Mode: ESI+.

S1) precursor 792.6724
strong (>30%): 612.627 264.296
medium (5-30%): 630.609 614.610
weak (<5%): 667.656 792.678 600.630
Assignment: Best ion formula, uncertain: C48H90NO7+. This scan alone may not settle the call. Elutes at 23.5 min.

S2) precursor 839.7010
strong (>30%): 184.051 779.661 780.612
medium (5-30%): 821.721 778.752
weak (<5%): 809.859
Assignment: The ion is C49H96N2O6P+. This scan alone may not settle the call. Elutes at 23.4 min.

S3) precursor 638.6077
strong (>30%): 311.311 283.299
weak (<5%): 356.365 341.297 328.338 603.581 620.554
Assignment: Best ion formula, uncertain: C40H80NO4+. This scan alone may not settle the call. Elutes at 23.6 min.

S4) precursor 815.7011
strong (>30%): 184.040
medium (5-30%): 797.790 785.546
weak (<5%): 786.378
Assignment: The ion is C47H96N2O6P+. This scan alone may not settle the call. Elutes at 23.7 min.

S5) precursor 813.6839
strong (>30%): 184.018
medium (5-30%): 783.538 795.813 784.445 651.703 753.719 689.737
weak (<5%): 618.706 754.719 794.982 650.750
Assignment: Best ion formula, uncertain: C47H94N2O6P+. This scan alone may not settle the call. Elutes at 23.8 min.

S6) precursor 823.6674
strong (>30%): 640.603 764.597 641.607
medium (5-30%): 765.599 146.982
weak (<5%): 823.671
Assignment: C46H93N2NaO6P+; most likely C46H93N2O6P as [M+Na]+. No structure assigned. Likely class: Sphingolipids. Estimated probability 0.90. Elutes at 23.7 min.

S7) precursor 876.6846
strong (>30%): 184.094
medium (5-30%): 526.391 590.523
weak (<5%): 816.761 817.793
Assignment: Best ion formula, uncertain: C52H95NO7P+. This scan alone may not settle the call. Elutes at 23.7 min.

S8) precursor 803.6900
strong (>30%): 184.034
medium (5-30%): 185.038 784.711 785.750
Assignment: Best ion formula, uncertain: C46H94N2O6P+. The selected precursor is its M+2 isotope peak. Elutes at 23.9 min.

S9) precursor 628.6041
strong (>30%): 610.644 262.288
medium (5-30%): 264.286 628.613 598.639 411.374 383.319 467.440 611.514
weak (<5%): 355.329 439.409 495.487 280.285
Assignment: The ion is C42H78NO2+. This scan alone may not settle the call. Much of the strong signal is not assigned to this ion. Elutes at 23.7 min.

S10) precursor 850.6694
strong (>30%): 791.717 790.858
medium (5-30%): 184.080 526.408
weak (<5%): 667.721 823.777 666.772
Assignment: The ion is C50H93NO7P+. This scan alone may not settle the call. Much of the strong signal is not assigned to this ion. Elutes at 23.8 min.

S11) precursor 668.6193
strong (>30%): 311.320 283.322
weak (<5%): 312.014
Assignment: Best ion formula, uncertain: C41H82NO5+. This scan alone may not settle the call. Estimated probability 0.86. Elutes at 23.6 min.

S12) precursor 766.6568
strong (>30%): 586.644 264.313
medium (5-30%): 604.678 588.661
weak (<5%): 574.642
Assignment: C46H88NO7+; most likely C46H89NO8 as [M+H-H2O]+. No structure assigned. This scan alone may not settle the call. Estimated probability 0.92. Elutes at 23.5 min.

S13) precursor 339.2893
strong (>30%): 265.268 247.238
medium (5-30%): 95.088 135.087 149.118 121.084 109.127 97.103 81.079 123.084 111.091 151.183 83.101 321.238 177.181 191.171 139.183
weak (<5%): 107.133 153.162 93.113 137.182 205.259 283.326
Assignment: The ion is C21H39O3+. This scan alone may not settle the call. Elutes at 23.4 min.

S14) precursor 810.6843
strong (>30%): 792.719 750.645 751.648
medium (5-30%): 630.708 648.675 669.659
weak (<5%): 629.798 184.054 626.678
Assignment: The ion is C48H92NO8+. This scan alone may not settle the call. Much of the strong signal is not assigned to this ion. Elutes at 23.5 min.

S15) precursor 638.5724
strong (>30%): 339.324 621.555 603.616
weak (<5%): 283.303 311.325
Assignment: Best ion formula, uncertain: C39H76NO5+. Elutes at 23.4 min.

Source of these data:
Instrument: LTQ Velos ETD
Method: LC-MS/MS lipidomics positive mode
Run type: pooled QC
Data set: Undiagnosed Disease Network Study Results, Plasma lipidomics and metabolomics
